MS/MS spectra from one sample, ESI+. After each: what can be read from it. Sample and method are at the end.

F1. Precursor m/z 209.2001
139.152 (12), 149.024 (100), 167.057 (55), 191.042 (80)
Ion formula C13H25N2+; adduct and structure open. This scan alone may not settle the call. Much of the strong signal is not assigned to this ion. Retention 74.2 min.

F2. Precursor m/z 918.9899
97.101 (1) = C7H13+, 109.101 (3) = C8H13+, 111.116 (2) = C8H15+, 300.324 (1) = C19H42NO+, 590.660 (1) = C41H84N+, 594.653 (12) = C40H84NO+, 606.654 (2) = C41H84NO+, 650.717 (8) = C44H92NO+, 900.978 (3) = C62H126NO+ loss of H2O, 918.993 (100) = precursor
Tentative composition C62H128NO2+. (p = 0.54). Retention 74.3 min.

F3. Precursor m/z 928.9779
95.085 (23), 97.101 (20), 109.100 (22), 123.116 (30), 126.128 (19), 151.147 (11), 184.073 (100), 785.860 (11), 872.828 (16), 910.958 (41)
By mass alone: 151.147 C11H19+, 126.128 C8H16N+, 123.116 C9H15+, 109.100 C8H13+, 97.101 C7H13+, 95.085 C7H11+. Retention 74.3 min.

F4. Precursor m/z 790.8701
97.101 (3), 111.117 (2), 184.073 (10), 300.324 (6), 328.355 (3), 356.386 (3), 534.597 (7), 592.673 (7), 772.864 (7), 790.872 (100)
By mass alone: 111.117 C8H15+, 97.101 C7H13+. Retention 74.6 min.

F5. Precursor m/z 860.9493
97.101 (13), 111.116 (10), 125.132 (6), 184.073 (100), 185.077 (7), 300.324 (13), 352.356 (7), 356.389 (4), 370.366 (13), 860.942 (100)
By mass alone: 125.132 C9H17+, 111.116 C8H15+, 97.101 C7H13+. Retention 74.7 min.

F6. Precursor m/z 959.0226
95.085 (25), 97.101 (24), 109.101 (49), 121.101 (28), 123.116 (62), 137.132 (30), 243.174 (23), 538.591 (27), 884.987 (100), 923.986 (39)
Mass differences fit H2O + NH3 to 923.986. By mass alone: 137.132 C10H17+, 123.116 C9H15+, 121.101 C9H13+, 109.101 C8H13+, 97.101 C7H13+, 95.085 C7H11+. Retention 75.0 min.

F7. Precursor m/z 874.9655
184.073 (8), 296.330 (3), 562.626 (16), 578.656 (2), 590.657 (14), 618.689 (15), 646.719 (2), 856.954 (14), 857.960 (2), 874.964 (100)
Mass differences fit H2O to 856.954. Retention 75.1 min.

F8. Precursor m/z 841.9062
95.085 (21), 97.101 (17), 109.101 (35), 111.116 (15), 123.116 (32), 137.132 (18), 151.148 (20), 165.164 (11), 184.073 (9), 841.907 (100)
By mass alone: 165.164 C12H21+, 151.148 C11H19+, 137.132 C10H17+, 123.116 C9H15+, 111.116 C8H15+, 109.101 C8H13+, 97.101 C7H13+, 95.085 C7H11+. Retention 75.1 min.

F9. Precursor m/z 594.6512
282.315 (17) = C19H40N+, 520.580 (10) = C36H74N+ loss of C4H10O, 538.591 (100) = C36H76NO+ loss of C4H8
Tentative composition C40H84NO+. (p = 0.85). Retention 75.1 min.
Possible structures for C40H83NO [M+H]+ (probability): CCCCCCCCCCCCCCCCCC[N+]([O-])(CCCCCCCCCCCCCCCCCC)C(C)(C)C (in silico) 5% | N-butyl-N-octadecyloctadecan-1-amine oxide, CCCCCCCCCCCCCCCCCC[N+]([O-])(CCCC)CCCCCCCCCCCCCCCCCC 5% | not listed 90%

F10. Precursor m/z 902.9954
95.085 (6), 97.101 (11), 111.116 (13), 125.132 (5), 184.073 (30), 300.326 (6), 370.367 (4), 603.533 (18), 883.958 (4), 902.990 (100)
By mass alone: 125.132 C9H17+, 111.116 C8H15+, 97.101 C7H13+, 95.085 C7H11+. Retention 75.3 min.

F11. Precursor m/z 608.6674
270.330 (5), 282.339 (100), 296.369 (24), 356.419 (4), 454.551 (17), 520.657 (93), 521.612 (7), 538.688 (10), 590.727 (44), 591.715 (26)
Ion formula C41H86NO+; adduct and structure open. This scan alone may not settle the call. Retention 75.4 min.

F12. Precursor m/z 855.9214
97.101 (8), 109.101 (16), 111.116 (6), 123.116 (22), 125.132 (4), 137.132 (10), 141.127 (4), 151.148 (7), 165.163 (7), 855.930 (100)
By mass alone: 165.163 C12H21+, 151.148 C11H19+, 141.127 C9H17O+, 137.132 C10H17+, 125.132 C9H17+, 123.116 C9H15+, 111.116 C8H15+, 109.101 C8H13+, 97.101 C7H13+. Retention 75.5 min.

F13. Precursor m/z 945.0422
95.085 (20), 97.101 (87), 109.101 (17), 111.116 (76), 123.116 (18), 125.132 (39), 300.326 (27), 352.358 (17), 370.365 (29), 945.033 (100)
By mass alone: 125.132 C9H17+, 123.116 C9H15+, 111.116 C8H15+, 109.101 C8H13+, 97.101 C7H13+, 95.085 C7H11+. Retention 75.9 min.

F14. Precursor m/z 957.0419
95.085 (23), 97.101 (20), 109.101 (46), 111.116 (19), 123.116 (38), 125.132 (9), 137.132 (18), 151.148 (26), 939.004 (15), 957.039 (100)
By mass alone: 151.148 C11H19+, 137.132 C10H17+, 125.132 C9H17+, 123.116 C9H15+, 111.116 C8H15+, 109.101 C8H13+, 97.101 C7H13+, 95.085 C7H11+. Retention 76.0 min.

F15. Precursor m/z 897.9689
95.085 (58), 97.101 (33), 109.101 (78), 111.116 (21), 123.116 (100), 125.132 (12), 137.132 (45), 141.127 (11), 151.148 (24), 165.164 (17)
By mass alone: 165.164 C12H21+, 151.148 C11H19+, 137.132 C10H17+, 125.132 C9H17+, 123.116 C9H15+, 111.116 C8H15+, 109.101 C8H13+, 97.101 C7H13+, 95.085 C7H11+. Retention 76.1 min.

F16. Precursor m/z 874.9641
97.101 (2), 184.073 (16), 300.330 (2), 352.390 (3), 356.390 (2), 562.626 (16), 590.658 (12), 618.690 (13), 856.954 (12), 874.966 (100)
Mass differences fit H2O to 856.954. By mass alone: 97.101 C7H13+. Retention 76.2 min.

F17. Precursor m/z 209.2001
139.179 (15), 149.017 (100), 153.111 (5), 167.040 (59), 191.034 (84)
Ion formula C13H25N2+; adduct and structure open. This scan alone may not settle the call. Much of the strong signal is not assigned to this ion. Retention 76.5 min.

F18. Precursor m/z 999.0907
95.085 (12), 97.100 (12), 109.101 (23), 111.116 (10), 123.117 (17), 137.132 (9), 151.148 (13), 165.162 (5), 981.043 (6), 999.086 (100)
By mass alone: 151.148 C11H19+, 137.132 C10H17+, 123.117 C9H15+, 111.116 C8H15+, 109.101 C8H13+, 97.100 C7H13+, 95.085 C7H11+. Retention 76.6 min.

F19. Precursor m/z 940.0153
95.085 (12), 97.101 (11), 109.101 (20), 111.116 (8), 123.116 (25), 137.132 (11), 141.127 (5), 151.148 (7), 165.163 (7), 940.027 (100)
By mass alone: 165.163 C12H21+, 151.148 C11H19+, 141.127 C9H17O+, 137.132 C10H17+, 123.116 C9H15+, 111.116 C8H15+, 109.101 C8H13+, 97.101 C7H13+, 95.085 C7H11+. Retention 76.8 min.

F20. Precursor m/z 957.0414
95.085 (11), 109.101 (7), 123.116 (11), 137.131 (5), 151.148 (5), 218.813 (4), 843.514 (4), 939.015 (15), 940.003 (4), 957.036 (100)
By mass alone: 151.148 C11H19+, 123.116 C9H15+, 109.101 C8H13+, 95.085 C7H11+. Retention 76.9 min.

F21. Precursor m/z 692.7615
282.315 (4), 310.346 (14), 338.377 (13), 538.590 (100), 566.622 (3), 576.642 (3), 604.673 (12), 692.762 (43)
Likely inorganic or metal-containing ion. This scan alone may not settle the call. (p = 0.78). Retention 77.8 min.

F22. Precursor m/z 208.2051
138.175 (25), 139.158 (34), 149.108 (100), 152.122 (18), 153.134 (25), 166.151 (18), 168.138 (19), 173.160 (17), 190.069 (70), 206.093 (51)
Tentative composition C14H26N+. Much of the strong signal is not assigned to this ion. Retention 78.0 min.

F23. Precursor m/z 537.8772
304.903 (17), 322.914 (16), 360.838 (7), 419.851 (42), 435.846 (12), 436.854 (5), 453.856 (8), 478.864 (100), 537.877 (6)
Likely inorganic or metal-containing ion. (p = 0.80). Retention 78.1 min.

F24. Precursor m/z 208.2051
100.112 (1) = C6H14N+, 171.035 (1), 208.205 (100) = precursor
Ion formula C14H26N+; adduct and structure open. This scan alone may not settle the call. (p = 0.98). Retention 79.1 min.

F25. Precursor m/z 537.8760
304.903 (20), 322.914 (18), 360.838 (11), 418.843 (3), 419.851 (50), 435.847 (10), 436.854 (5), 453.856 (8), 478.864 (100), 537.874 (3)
Likely inorganic or metal-containing ion. (p = 0.80). Retention 79.5 min.

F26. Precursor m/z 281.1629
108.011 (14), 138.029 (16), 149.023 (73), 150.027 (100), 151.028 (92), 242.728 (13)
Tentative composition C18H21N2O+. This scan alone may not settle the call. Retention 79.6 min.

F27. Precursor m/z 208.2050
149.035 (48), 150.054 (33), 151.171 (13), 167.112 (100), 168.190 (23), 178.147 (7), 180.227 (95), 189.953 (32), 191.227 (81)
Tentative composition C14H26N+. Much of the strong signal is not assigned to this ion. Retention 80.1 min.

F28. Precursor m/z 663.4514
439.199 (3), 495.264 (65) = C30H40O4P+, 551.327 (100) = C34H48O4P+, 607.389 (58) = C38H56O4P+ loss of C4H8, 663.451 (12) = precursor
[M+H]+ of C42H63O4P; probably Tris(2,4-di-tert-butylphenyl)phosphate, CC(C)(C)c1ccc(OP(=O)(Oc2ccc(C(C)(C)C)cc2C(C)(C)C)Oc2ccc(C(C)(C)C)cc2C(C)(C)C)c(C(C)(C)C)c1 or a near isomer. Class: Organic phosphoric acids and derivatives. (p = 0.75). Retention 80.3 min.
Possible structures for C42H63O4P [M+H]+ (probability): Tris(2,4-di-tert-butylphenyl)phosphate, CC(C)(C)c1ccc(OP(=O)(Oc2ccc(C(C)(C)C)cc2C(C)(C)C)Oc2ccc(C(C)(C)C)cc2C(C)(C)C)c(C(C)(C)C)c1 43% | tris(3,5-ditert-butylphenyl) phosphate, CC(C)(C)c1cc(OP(=O)(Oc2cc(C(C)(C)C)cc(C(C)(C)C)c2)Oc2cc(C(C)(C)C)cc(C(C)(C)C)c2)cc(C(C)(C)C)c1 4% | not listed 53%

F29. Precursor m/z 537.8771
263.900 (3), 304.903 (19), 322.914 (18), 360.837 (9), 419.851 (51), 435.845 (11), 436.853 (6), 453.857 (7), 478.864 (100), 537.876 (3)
Likely inorganic or metal-containing ion. (p = 0.80). Retention 80.7 min.

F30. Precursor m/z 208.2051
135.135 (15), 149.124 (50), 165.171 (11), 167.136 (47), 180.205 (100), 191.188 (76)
Tentative composition C14H26N+. Retention 81.2 min.

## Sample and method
Sample origin: Homo sapiens
Instrument: LTQ Orbitrap Velos
Study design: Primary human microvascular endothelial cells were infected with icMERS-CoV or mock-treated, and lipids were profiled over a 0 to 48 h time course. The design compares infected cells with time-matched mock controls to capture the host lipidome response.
Treatment: mock infection
Method: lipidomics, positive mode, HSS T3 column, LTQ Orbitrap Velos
Extract: MPLEx chloroform phase (lipids)
Material: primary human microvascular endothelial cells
Time: 0 h
Study: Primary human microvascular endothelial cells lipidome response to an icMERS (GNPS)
